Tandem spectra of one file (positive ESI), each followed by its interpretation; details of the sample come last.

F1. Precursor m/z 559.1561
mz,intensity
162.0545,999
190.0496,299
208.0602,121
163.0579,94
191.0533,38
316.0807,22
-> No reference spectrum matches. Tentative formulas, best first: C18H33N4O12P2+ (score 0.11, explains 100%). RT 3.9 min.

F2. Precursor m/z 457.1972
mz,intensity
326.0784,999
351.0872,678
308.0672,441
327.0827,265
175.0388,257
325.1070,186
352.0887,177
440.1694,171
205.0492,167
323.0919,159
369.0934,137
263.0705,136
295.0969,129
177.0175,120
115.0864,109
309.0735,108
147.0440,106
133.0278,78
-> Tentative composition C24H29N2O7+. RT 3.9 min.
Peak formulas, by exact mass: 115.0864: C5H11N2O+; 133.0278: C8H5O2+; 147.0440: C9H7O2+; 175.0388: C10H7O3+; 177.0175: C9H5O4+; 205.0492: C11H9O4+; 263.0705: C17H11O3+; 295.0969: C18H15O4+; 308.0672: C18H12O5+•; 323.0919: C19H15O5+; 325.1070: C19H17O5+; 440.1694: C24H26NO7+

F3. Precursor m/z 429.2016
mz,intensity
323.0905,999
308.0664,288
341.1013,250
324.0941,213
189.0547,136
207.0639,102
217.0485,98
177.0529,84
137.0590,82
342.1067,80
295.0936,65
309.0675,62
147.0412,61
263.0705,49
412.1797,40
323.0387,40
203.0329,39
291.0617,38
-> Tentative composition C23H29N2O6+. Some main peaks are unassigned, so the spectrum may be mixed. RT 4.2 min.

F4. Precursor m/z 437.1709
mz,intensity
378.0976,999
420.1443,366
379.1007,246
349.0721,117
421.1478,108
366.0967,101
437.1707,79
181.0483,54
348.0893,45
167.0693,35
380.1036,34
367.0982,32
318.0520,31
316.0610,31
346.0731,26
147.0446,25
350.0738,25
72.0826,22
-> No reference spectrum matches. No formula scored well. Mass differences fit NH3 to 420.1443, C3H9N to 378.0976. RT 4.2 min.

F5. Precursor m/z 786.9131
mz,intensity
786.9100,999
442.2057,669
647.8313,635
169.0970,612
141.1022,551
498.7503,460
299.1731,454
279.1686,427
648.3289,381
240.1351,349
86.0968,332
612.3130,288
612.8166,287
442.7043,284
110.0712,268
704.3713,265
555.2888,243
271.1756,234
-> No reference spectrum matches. No formula scored well. Small ions: 86.0968 C5H12N+. RT 4.3 min.

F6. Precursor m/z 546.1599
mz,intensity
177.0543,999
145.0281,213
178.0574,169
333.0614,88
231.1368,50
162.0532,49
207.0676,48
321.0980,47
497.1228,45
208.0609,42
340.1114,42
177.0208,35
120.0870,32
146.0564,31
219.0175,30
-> Tentative composition C26H28NO12+. RT 4.3 min.
Peak formulas, by exact mass: 145.0281: C9H5O2+; 177.0543: C10H9O3+; 208.0609: C10H10NO4+; 231.1368: C15H19O2+; 321.0980: C16H17O7+; 333.0614: C16H13O8+

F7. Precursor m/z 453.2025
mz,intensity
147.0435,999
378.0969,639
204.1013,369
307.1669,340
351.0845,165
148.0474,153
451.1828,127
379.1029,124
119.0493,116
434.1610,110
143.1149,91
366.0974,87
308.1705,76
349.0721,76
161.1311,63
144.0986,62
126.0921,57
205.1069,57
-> Tentative composition C25H29N2O6+. RT 4.4 min.
Peak formulas, by exact mass: 119.0493: C8H7O+; 126.0921: C7H12NO+; 147.0435: C9H7O2+; 161.1311: C12H17+; 204.1013: C12H14NO2+; 351.0845: C20H15O6+; 366.0974: C20H16NO6+

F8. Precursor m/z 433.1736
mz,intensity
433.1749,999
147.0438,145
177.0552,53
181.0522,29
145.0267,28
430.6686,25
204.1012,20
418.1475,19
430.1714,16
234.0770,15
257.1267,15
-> [M+Na]+ of C23H26N2O5, probably COc1cc(C=CC(=O)NCCCCNC(=O)C=Cc2ccc(O)cc2)ccc1O. Class: Cinnamic acids and derivatives. This ion alone may not settle the call. RT 4.5 min.
Peak formulas, by exact mass: 145.0267: C7H6NaO2+; 147.0438: C9H7O2+ coumaroyl acylium; 177.0552: C10H9O3+ feruloyl acylium; 181.0522: C12H7NO+•; 204.1012: C12H14NO2+ (piece *CCCNC(=O)C=Cc1ccc(O)cc1); 234.0770: C12H12NO4+; 418.1475: C22H23N2NaO5+•; 433.1749: C23H26N2NaO5+ (precursor)

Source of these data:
Source given for the study: food metagenome
Instrument: maXis
Run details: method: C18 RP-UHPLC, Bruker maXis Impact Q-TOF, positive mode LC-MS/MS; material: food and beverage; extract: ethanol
Dataset: Global Foodomics dataset 3500
